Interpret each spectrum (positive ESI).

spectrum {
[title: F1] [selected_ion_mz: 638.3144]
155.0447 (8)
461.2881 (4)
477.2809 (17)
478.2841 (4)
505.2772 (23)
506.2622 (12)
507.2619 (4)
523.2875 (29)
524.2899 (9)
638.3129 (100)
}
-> Candidate ion formulas, none certain: C32H48NO12+, score 0.30. Retention time: 10.8 min.

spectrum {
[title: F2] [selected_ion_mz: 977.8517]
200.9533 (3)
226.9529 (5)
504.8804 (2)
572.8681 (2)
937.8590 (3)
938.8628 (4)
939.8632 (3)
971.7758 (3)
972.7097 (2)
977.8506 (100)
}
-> Likely siloxane background ion. A better scan would help confirm this. Estimated probability 0.93. Retention time: 13.4 min.

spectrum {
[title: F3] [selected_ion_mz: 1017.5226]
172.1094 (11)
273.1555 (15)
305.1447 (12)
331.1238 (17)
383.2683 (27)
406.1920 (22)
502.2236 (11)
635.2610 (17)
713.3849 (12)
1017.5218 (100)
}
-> No confident match or formula. Retention time: 10.1 min.

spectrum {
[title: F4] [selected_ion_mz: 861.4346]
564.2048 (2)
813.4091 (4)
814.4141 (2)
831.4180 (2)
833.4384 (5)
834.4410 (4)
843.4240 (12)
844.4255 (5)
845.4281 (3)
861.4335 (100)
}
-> The ion is C43H62N6NaO11+. Another ion of the same compound would help confirm this. Retention time: 11.0 min.

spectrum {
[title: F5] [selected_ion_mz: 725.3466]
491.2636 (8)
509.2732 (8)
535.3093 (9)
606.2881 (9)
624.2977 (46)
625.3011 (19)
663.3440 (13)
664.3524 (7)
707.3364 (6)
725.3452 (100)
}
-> Candidate ion formulas, none certain: C35H53N2O14+, score 0.24. Mass differences fit H2O to 707.3364. Retention time: 10.4 min.

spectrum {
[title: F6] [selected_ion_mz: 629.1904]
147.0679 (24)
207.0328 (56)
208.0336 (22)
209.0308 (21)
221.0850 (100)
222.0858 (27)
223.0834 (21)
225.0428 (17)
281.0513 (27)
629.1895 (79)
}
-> Likely siloxane background ion. Estimated probability 0.95. Retention time: 15.3 min.

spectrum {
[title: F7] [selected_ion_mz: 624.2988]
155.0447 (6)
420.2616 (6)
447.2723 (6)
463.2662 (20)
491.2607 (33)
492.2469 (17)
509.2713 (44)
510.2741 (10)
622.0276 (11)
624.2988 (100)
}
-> Candidate ion formulas, none certain: C31H46NO12+, score 0.67; C26H46N3O14+, score 0.11; C29H47NNaO12+, score 0.08. Retention time: 10.3 min.

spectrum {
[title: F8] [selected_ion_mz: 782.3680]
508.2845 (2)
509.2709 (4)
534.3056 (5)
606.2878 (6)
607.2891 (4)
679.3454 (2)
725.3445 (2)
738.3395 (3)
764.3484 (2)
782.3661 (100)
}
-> Not annotated. Retention time: 10.2 min.

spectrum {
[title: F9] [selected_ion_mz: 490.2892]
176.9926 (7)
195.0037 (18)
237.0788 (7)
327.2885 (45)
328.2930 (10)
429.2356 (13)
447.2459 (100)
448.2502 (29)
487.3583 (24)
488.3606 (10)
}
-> A weak lead: LPE 17:0, C22H46NO7P, [M+Na]+. Estimated probability 0.56. Retention time: 12.3 min.

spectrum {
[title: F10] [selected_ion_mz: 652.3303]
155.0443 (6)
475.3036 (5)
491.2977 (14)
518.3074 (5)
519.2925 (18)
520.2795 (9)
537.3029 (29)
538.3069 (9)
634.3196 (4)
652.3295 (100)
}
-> Candidate ion formulas, none certain: C33H50NO12+, score 0.72; C28H50N3O14+, score 0.16. Mass differences fit H2O to 634.3196. Retention time: 11.2 min.

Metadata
Organism: Streptomyces
Acquired on: Bruker maXis ESI Quadrupole TOF
Extract: methanol, solid phase extraction
Medium: YPM agar
Material: agar culture extract
MassIVE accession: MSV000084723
